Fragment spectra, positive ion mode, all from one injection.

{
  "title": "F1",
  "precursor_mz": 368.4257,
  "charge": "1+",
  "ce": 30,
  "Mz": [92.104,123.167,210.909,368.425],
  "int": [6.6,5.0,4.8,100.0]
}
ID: Tentative composition C25H54N+. Eluted at 141 s.

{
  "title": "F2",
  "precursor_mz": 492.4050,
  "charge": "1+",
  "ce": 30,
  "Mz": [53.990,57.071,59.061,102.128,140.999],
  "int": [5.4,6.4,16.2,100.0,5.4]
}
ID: Tentative composition C30H54NO4+. Eluted at 139 s.
Assigned peaks: 102.128: C6H16N+; 57.071: C4H9+

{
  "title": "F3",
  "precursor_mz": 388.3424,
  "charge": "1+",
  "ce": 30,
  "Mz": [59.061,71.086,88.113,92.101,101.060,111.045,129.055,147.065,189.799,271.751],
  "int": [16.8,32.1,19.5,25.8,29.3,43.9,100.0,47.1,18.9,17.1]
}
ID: Likely Di(2-ethylhexyl) adipate, CCCCC(CC)COC(=O)CCCCC(=O)OCC(CC)CCCC (C22H42O4, [M+NH4]+). Eluted at 141 s.
Ranked candidates for C22H42O4 [M+NH4]+: Di(2-ethylhexyl) adipate, CCCCC(CC)COC(=O)CCCCC(=O)OCC(CC)CCCC (0.89); other (0.11)
Assigned peaks: 129.055: C6H9O3+; 111.045: C6H7O2+; 101.060: C5H9O2+; 71.086: C5H11+

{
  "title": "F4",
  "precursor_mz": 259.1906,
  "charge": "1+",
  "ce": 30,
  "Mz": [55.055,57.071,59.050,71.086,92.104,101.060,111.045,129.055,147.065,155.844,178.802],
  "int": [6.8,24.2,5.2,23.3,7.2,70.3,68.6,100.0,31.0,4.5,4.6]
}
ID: [M+H]+ of C14H26O4; probably Mono(2-ethylhexyl) adipate, CCCCC(CC)COC(=O)CCCCC(=O)O or a near isomer. Eluted at 141 s.
Ranked candidates for C14H26O4 [M+H]+: Mono(2-ethylhexyl) adipate, CCCCC(CC)COC(=O)CCCCC(=O)O (0.40); Diisobutyl adipate, CC(C)COC(=O)CCCCC(=O)OCC(C)C (0.04); other (0.56)
Assigned peaks: 129.055: C6H9O3+; 111.045: C6H7O2+; 101.060: C5H9O2+; 71.086: C5H11+; 59.050: C3H7O+; 57.071: C4H9+; 55.055: C4H7+

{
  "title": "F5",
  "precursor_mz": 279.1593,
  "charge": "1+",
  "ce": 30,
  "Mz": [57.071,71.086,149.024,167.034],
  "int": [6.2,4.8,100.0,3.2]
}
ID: [M+H]+ of C16H22O4; a weak lead is MEHP, CCCCC(CC)COC(=O)c1ccccc1C(=O)O or something close to it. Eluted at 140 s.
Ranked candidates for C16H22O4 [M+H]+: MEHP, CCCCC(CC)COC(=O)c1ccccc1C(=O)O (0.47); Octyl hydrogen phthalate, CCCCCCCCOC(=O)c1ccccc1C(=O)O (0.04); other (0.49)
Assigned peaks: 149.024: C8H5O3+; 71.086: C5H11+; 57.071: C4H9+

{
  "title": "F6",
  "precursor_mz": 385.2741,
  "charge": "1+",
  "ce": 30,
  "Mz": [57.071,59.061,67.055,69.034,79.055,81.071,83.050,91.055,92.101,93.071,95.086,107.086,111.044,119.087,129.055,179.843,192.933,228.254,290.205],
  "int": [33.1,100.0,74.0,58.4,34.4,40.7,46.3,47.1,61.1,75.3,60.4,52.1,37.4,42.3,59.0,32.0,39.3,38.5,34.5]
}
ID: Ion formula C25H37O3+; adduct and structure open. This scan alone may not settle the call. The spectrum may be mixed. Eluted at 141 s.
Assigned peaks: 290.205: C22H26+•; 129.055: C6H9O3+; 119.087: C9H11+; 111.044: C6H7O2+; 107.086: C8H11+; 95.086: C7H11+; 93.071: C7H9+; 91.055: C7H7+; 83.050: C5H7O+; 81.071: C6H9+; 79.055: C6H7+; 69.034: C4H5O+; 67.055: C5H7+; 57.071: C4H9+

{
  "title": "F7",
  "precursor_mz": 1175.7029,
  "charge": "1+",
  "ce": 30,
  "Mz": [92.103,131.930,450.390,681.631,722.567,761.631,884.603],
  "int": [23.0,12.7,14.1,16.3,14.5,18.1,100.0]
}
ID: [M+Na]+ of C57H104N2O21; a weak lead is GM3 d18:1/16:0, CCCCCCCCCCCCCC=CC(O)C(COC1OC(CO)C(OC2OC(CO)C(O)C(OC3(C(=O)O)CC(O)C(NC(C)=O)C(C(O)C(O)CO)O3)C2O)C(O)C1O)NC(=O)CCCCCCCCCCCCCCC or something close to it. Another ion of the same compound would help confirm this. Eluted at 141 s.
Assigned peaks: 450.390: C32H50O+•

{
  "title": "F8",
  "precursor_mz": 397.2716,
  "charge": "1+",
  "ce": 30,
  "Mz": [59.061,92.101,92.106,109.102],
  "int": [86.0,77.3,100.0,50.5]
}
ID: Ion formula C21H42KO4+; adduct and structure open. Another ion of the same compound would help confirm this. Some main peaks are unassigned, so the spectrum may be mixed. Eluted at 139 s.

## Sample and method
Organism: Homo sapiens
MS platform: Thermo Q Exactive Orbitrap
Sample metadata: material: melanoma cells; extract: methanol; strain: A375; method: positive ion mode, C18 reversed phase; chromatography: Reversed phase; Phenomenex Kinetex C18 (30 x 2.1mm,1.7 um)
Data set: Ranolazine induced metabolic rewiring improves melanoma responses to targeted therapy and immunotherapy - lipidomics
